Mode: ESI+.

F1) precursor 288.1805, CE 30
72.0781:13 88.0754:41[C4H10NO+] 106.0863:100[C4H12NO2+ loss of C10H14O3] 227.2003:31 231.1091:15 270.2820:22
Assignment: Composition C14H26NO5+; not identified further. A better scan would help confirm this. The spectrum may be mixed. Retention 208 s.

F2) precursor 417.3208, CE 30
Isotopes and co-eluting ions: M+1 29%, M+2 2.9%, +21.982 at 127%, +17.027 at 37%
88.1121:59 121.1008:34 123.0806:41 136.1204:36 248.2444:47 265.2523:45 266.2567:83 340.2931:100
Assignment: Tentative composition C23H45O6+. A better scan would help confirm this. Much of the strong signal is not assigned to this ion. Retention 208 s.

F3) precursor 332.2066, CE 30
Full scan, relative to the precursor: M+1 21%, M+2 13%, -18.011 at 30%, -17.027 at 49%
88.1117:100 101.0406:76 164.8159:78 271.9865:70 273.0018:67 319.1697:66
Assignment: Tentative composition C16H30NO6+. A better scan would help confirm this. Much of the strong signal is not assigned to this ion. Retention 207 s.

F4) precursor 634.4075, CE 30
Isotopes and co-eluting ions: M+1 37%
86.0963:4[C5H12N+] 102.1272:2 118.9240:2 184.0731:100[C5H15NO4P+] 185.0772:2 252.8660:2 316.0607:2 332.1957:2 634.4070:3[C32H61NO9P+ precursor]
Assignment: A weak lead: PC 24:2;O, C32H60NO9P, [M+H]+. Retention 207 s.

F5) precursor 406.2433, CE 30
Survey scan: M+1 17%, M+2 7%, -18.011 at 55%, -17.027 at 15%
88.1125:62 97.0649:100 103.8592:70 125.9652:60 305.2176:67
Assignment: Tentative composition C19H36NO8+. This ion alone may not settle the call. Retention 208 s.

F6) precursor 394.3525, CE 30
71.0857:34[C5H11+] 89.0596:89 97.0645:38[C6H9O+] 127.1113:75[C8H15O+] 133.0858:77 195.1234:100
Assignment: Likely formula C21H44O5 ([M+NH4]+, ion C21H48NO5+). Class: Organooxygen compounds. The spectrum may be mixed. Retention 208 s.
Structure candidates for C21H44O5 [M+NH4]+, most likely first: 2-[2-[2-(2-tridecoxyethoxy)ethoxy]ethoxy]ethanol, CCCCCCCCCCCCCOCCOCCOCCOCCO, p=0.13; 2-[2-[2-(2-tridecan-7-yloxyethoxy)ethoxy]ethoxy]ethanol, CCCCCCC(CCCCCC)OCCOCCOCCOCCO, p=0.06; CCCCCCCCCCCC(C)OCCOCCOCCOCCO (in silico), p=0.04; none of these, p=0.77

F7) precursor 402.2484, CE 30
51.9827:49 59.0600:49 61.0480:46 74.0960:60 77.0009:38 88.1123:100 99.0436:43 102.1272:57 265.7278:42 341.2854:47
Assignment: Tentative composition C20H36NO7+. A better scan would help confirm this. The spectrum may be mixed. Retention 207 s.

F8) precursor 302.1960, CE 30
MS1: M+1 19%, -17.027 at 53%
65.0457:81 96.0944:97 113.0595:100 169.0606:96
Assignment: Tentative composition C15H28NO5+. Retention 207 s.

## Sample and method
Source: Caenorhabditis elegans
Acquired on: Thermo Orbitrap ID-X Tribrid
Study design: Lipidomics of C. elegans comparing wild type, osm-8 null mutants and osm-8; ptr-23 double mutants grown under isotonic conditions. The study asks how skin-expressed osm-8 and ptr-23 alter lysosomal lipids such as BMP.
Time: day 1 adult
Material: whole worms (day 1 adults)
Medium: NGM plates with OP50, 51 mM NaCl
Genotype: wild type
Method: positive mode lipidomics, C18
Dataset: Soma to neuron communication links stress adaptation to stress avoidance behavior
